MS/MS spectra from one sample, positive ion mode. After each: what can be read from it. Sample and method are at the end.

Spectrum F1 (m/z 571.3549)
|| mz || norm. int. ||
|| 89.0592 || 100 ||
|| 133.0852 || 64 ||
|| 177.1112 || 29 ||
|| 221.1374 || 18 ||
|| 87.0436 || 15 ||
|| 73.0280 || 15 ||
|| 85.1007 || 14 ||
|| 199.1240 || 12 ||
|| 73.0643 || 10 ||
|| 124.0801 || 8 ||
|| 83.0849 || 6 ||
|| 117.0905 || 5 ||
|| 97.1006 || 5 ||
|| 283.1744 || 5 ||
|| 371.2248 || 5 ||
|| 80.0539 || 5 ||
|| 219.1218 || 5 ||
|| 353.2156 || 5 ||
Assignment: Formula: undetermined. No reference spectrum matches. RT = 2.3 min Collision energy 35.

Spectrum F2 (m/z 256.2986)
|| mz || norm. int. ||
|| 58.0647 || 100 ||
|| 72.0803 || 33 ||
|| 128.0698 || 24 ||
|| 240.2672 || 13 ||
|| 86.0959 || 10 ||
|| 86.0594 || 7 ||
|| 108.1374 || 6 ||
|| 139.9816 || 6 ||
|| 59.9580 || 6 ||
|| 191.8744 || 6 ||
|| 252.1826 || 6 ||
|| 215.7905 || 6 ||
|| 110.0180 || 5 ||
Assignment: [M]+ of C17H38N; probably Trimethyltetradecylammonium, CCCCCCCCCCCCCC[N+](C)(C)C or a near isomer. Likely class: Organonitrogen compounds. This scan alone may not settle the call. Confidence 0.88. RT = 2.3 min Collision energy 35.
Ranked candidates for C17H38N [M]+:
  Trimethyltetradecylammonium, CCCCCCCCCCCCCC[N+](C)(C)C, p=88%
  other, p=12%
Annotated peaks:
  58.0647 C3H8N+
  72.0803 C4H10N+
  86.0959 C5H12N+
  240.2672 C16H34N+ (CH4 lost)

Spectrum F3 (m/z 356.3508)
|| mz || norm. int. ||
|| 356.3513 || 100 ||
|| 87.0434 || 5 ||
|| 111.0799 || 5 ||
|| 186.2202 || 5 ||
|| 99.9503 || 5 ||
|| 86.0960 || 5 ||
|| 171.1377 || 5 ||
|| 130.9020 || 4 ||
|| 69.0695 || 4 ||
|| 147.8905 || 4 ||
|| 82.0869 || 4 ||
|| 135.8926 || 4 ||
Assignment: Ion formula probably C22H46NO2+. Confidence 0.90. RT = 2.4 min Collision energy 35.
Ranked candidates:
  octadecyl 4-aminobutanoate, CCCCCCCCCCCCCCCCCCOC(=O)CCCN as [M+H]+, p=12%
  Phytyl acetate, CC(=O)OCC=C(C)CCCC(C)CCCC(C)CCCC(C)C as [M+NH4]+, p=5%
  cyclopentyl heptadecanoate, CCCCCCCCCCCCCCCCC(=O)OC1CCCC1 as [M+NH4]+, p=4%
  other, p=79%
Annotated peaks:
  69.0695 C5H9+
  86.0960 C5H12N+
  87.0434 C4H7O2+
  111.0799 C7H11O+
  171.1377 C10H19O2+
  186.2202 C12H28N+
  356.3513 precursor

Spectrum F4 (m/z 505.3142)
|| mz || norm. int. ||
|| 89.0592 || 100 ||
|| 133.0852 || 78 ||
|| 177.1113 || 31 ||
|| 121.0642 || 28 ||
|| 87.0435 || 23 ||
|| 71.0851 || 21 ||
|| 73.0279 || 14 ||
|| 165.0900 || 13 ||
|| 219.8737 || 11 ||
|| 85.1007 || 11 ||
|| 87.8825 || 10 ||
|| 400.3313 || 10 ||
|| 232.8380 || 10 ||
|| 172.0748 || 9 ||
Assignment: Candidate ion formulas, none certain: C29H45O7+ 0.83. The first would be C29H44O7 as [M+H]+. Assuming C29H45O7+: fragment formulas: 165.0900 C10H13O2+, 121.0642 C8H9O+, 87.0435 C4H7O2+, 85.1007 C6H13+, 73.0279 C3H5O2+, 71.0851 C5H11+. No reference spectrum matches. RT = 2.3 min Collision energy 35.

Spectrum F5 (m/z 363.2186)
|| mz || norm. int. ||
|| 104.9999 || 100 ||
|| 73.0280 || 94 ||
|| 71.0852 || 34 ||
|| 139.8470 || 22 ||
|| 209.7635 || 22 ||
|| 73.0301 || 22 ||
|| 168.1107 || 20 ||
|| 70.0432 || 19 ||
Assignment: Ion formula probably C18H35O5S+. This scan alone may not settle the call. Confidence 0.78. RT = 2.1 min Collision energy 35.
Ranked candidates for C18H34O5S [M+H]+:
  CCCCCCCCCCCCOC(=O)CCS(=O)CCC(=O)O (in silico), p=12%
  other, p=88%
Annotated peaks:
  71.0852 C5H11+
  73.0280 C3H5O2+
  104.9999 C3H5O2S+

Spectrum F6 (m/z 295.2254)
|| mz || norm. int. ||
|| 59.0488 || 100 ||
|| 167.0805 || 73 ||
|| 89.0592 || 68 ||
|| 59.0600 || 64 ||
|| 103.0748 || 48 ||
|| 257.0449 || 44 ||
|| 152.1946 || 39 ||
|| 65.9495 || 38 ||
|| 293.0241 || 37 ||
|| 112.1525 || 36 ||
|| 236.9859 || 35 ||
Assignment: Ion formula probably C18H31O3+. Some main peaks are unassigned, so the spectrum may be mixed. RT = 2.2 min Collision energy 35.

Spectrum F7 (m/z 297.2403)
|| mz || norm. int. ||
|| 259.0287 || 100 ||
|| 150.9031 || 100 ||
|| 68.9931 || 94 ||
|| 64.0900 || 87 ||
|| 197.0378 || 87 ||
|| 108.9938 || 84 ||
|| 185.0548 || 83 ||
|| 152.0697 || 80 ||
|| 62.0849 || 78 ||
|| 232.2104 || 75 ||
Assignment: Ion formula probably C18H33O3+. This scan alone may not settle the call. Some main peaks are unassigned, so the spectrum may be mixed. RT = 2.1 min Collision energy 35.

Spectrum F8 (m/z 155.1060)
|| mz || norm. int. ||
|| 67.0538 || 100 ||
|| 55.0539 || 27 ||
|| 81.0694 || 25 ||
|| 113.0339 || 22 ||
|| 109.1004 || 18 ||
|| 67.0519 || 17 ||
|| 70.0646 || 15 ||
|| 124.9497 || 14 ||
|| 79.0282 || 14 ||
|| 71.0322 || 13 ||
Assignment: Neutral losses: CH2O2 to 109.1004. Formula: undetermined. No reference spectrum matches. RT = 2.2 min Collision energy 35.

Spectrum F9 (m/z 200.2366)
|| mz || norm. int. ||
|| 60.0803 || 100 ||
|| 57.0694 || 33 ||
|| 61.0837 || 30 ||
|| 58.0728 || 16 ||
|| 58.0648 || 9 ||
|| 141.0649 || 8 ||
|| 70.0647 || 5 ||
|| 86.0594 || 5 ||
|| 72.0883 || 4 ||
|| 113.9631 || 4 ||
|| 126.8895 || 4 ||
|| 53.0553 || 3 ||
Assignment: [M]+ of C13H30N; a weak lead is decyltrimethylammonium ion, CCCCCCCCCC[N+](C)(C)C or something close to it. Likely class: Organonitrogen compounds. This scan alone may not settle the call. Confidence 0.51. RT = 2.4 min Collision energy 35.
Ranked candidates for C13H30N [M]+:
  decyltrimethylammonium ion, CCCCCCCCCC[N+](C)(C)C, p=51%
  other, p=49%
Annotated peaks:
  57.0694 C4H9+
  58.0648 C3H8N+
  60.0803 C3H10N+

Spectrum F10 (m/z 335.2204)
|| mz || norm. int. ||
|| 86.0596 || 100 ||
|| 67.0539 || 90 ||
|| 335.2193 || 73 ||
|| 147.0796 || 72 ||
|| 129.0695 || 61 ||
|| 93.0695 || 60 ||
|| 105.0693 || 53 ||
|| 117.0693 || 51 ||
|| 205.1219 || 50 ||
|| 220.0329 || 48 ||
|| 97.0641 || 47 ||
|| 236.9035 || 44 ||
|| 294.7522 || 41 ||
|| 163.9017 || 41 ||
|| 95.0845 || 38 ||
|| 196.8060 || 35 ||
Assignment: Composition C20H31O4+; not identified further. Confidence 0.94. RT = 2.2 min Collision energy 35.
Ranked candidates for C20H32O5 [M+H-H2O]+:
  PGI2, CCCCCC(O)C=CC1C(O)CC2OC(=CCCCC(=O)O)CC21, p=30%
  PGD2 (LMFA03010004), CCCCCC(O)C=CC1C(=O)CC(O)C1CC=CCCCC(=O)O, p=14%
  other, p=56%
Annotated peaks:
  67.0539 C5H7+
  93.0695 C7H9+
  95.0845 C7H11+
  97.0641 C6H9O+
  105.0693 C8H9+
  117.0693 C9H9+
  129.0695 C10H9+
  147.0796 C10H11O+
  205.1219 C13H17O2+
  335.2193 precursor

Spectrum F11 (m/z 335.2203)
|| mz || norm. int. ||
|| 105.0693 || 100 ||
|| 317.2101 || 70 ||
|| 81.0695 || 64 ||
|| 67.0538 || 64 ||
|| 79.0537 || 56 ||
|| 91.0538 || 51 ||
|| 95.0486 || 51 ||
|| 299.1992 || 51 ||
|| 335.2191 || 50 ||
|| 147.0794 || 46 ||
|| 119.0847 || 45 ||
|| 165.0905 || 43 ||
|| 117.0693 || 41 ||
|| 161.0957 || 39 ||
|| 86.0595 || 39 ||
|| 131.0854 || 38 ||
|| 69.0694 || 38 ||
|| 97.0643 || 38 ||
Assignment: C20H31O4+; most likely C20H30O4 as [M+H]+. No structure assigned. Confidence 0.76. RT = 2.2 min Collision energy 35.
Annotated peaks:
  67.0538 C5H7+
  69.0694 C5H9+
  79.0537 C6H7+
  81.0695 C6H9+
  91.0538 C7H7+
  95.0486 C6H7O+
  97.0643 C6H9O+
  105.0693 C8H9+
  117.0693 C9H9+
  119.0847 C9H11+
  131.0854 C10H11+
  147.0794 C10H11O+
  161.0957 C11H13O+
  165.0905 C10H13O2+
  299.1992 C20H27O2+ (2 H2O lost)
  317.2101 C20H29O3+ (H2O lost)
  335.2191 precursor

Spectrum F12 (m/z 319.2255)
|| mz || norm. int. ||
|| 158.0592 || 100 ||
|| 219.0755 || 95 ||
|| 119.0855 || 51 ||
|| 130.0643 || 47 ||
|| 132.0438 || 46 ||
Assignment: Ion formula probably C20H31O3+. This scan alone may not settle the call. The spectrum may be mixed. RT = 2.2 min Collision energy 35.

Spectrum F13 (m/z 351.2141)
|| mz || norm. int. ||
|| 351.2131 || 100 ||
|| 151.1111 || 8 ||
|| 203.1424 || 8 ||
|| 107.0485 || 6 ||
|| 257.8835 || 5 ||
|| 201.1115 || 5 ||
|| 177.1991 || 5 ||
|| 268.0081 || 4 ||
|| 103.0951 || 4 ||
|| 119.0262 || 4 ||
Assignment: A weak lead: FA 20:5;O3, C20H30O5, [M+H]+. This scan alone may not settle the call. Confidence 0.56. RT = 2.2 min Collision energy 35.
Annotated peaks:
  107.0485 C7H7O+
  151.1111 C10H15O+
  201.1115 C10H17O4+
  203.1424 C14H19O+
  351.2131 precursor

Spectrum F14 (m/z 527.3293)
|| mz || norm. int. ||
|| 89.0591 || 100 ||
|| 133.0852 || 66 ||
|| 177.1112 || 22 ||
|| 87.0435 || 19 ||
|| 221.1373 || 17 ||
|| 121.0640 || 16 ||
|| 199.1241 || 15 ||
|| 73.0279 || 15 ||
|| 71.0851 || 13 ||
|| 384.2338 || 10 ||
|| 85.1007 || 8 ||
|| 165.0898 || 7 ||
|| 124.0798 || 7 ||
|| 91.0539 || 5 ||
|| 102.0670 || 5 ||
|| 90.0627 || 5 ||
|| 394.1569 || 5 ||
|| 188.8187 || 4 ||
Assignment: Formula: undetermined. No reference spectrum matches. The spectrum may be mixed. RT = 2.3 min Collision energy 35.

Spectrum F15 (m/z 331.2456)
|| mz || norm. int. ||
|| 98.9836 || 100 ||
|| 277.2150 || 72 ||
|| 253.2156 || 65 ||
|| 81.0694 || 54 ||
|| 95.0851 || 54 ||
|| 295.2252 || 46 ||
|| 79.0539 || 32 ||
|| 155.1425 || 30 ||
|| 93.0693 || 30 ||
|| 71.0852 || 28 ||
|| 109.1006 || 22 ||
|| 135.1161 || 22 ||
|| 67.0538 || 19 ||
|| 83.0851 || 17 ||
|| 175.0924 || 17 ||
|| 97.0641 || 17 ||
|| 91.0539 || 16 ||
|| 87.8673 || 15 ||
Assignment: C18H35O5+; most likely C18H34O5 as [M+H]+. No structure assigned. Confidence 0.93. RT = 2.1 min Collision energy 35.
Annotated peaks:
  67.0538 C5H7+
  71.0852 C5H11+
  79.0539 C6H7+
  81.0694 C6H9+
  83.0851 C6H11+
  91.0539 C7H7+
  93.0693 C7H9+
  95.0851 C7H11+
  97.0641 C6H9O+
  109.1006 C8H13+
  135.1161 C10H15+
  155.1425 C10H19O+
  253.2156 C16H29O2+ (C2H6O3 lost)
  277.2150 C18H29O2+ (3 H2O lost)
  295.2252 C18H31O3+ (2 H2O lost)

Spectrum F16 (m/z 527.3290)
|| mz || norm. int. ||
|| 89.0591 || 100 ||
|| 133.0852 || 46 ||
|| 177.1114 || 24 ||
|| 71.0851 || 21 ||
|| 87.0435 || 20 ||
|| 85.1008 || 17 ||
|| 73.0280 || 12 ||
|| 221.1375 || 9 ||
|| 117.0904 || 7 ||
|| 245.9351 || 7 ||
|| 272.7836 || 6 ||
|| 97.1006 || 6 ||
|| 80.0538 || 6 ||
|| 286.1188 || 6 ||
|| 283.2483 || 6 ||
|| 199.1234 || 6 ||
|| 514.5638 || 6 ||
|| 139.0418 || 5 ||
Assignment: Formula: undetermined. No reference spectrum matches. RT = 2.2 min Collision energy 35.

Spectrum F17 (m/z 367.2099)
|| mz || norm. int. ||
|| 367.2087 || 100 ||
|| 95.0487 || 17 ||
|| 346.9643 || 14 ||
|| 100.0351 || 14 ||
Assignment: Ion formula probably C20H31O6+. RT = 2.1 min Collision energy 35.

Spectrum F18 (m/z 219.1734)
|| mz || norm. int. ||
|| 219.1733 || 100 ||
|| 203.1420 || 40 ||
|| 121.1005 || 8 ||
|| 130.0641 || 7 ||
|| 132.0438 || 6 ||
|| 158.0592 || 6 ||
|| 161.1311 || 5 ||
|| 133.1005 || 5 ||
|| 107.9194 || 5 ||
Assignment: C15H23O+; most likely C15H22O as [M+H]+. No structure assigned. Confidence 0.88. RT = 2.3 min Collision energy 35.
Ranked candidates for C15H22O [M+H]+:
  3,5-Di-tert-butylbenzaldehyde, CC(C)(C)c1cc(C=O)cc(C(C)(C)C)c1, p=31%
  other, p=69%
Annotated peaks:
  121.1005 C9H13+ (C6H10O lost)
  133.1005 C10H13+ (C5H10O lost)
  161.1311 C12H17+ (C3H6O lost)
  203.1420 C14H19O+ (CH4 lost)
  219.1733 precursor

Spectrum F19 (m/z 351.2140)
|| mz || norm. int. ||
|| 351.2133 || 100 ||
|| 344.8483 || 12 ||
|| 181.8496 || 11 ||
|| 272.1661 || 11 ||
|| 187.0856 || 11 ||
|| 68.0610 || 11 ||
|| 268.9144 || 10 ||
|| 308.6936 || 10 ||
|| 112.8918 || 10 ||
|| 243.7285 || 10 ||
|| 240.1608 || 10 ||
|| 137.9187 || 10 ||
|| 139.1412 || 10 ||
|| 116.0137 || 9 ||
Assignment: Ion formula probably C20H31O5+. This scan alone may not settle the call. RT = 2.2 min Collision energy 35.

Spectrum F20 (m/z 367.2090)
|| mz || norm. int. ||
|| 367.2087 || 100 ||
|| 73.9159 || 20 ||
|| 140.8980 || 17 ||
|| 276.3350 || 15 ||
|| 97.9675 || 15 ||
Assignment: Ion formula probably C18H32NaO6+. This scan alone may not settle the call. RT = 2.3 min Collision energy 35.

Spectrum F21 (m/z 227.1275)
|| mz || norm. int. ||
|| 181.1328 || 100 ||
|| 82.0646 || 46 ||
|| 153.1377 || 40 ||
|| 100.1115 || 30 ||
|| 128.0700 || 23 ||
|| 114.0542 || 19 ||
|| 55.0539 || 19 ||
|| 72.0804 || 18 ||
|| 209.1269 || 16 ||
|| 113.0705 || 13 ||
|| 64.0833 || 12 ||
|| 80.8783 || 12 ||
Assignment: Ion formula probably C12H19O4+. This scan alone may not settle the call. Some main peaks are unassigned, so the spectrum may be mixed. RT = 2.3 min Collision energy 35.

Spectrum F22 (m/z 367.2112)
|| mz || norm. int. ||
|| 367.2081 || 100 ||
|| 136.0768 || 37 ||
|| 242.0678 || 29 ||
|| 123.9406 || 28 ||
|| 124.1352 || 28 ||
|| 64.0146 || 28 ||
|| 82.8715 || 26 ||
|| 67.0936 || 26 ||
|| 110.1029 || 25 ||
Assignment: Ion formula probably C20H31O6+. This scan alone may not settle the call. Some main peaks are unassigned, so the spectrum may be mixed. RT = 2.0 min Collision energy 35.

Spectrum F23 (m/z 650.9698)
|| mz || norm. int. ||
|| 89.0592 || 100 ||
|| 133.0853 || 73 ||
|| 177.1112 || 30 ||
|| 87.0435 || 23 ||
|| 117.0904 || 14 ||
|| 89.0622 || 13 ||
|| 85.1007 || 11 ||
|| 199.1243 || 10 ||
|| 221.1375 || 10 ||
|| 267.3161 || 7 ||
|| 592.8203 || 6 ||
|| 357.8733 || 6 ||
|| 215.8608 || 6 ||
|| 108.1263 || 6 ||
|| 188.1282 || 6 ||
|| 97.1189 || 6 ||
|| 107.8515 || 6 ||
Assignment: Formula: undetermined. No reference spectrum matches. RT = 2.0 min Collision energy 35.

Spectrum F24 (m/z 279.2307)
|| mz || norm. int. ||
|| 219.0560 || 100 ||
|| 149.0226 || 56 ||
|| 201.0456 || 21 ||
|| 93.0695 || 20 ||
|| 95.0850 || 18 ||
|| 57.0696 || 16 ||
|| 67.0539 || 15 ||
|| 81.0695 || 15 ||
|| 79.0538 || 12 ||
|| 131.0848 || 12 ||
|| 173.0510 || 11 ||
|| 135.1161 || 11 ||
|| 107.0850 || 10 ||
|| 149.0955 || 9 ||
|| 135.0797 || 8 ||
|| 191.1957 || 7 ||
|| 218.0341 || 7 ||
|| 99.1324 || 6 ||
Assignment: Composition C18H31O2+; not identified further. RT = 2.1 min Collision energy 35.

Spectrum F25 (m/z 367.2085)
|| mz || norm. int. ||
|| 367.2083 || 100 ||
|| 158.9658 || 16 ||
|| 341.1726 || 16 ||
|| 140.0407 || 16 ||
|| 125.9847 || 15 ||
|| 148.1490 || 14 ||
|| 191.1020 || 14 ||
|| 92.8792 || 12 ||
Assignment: Ion formula probably C18H32NaO6+. This scan alone may not settle the call. Some main peaks are unassigned, so the spectrum may be mixed. RT = 2.3 min Collision energy 35.

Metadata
Species: Homo sapiens
MS platform: Obitrap ID-X Tribrid
This injection: decomposition stage: Fresh; method: HILIC, positive ESI, metabolomics; clinical group: deceased body donor; time: 2-10 days (fresh, pre-placement); material: tibial bone
Project: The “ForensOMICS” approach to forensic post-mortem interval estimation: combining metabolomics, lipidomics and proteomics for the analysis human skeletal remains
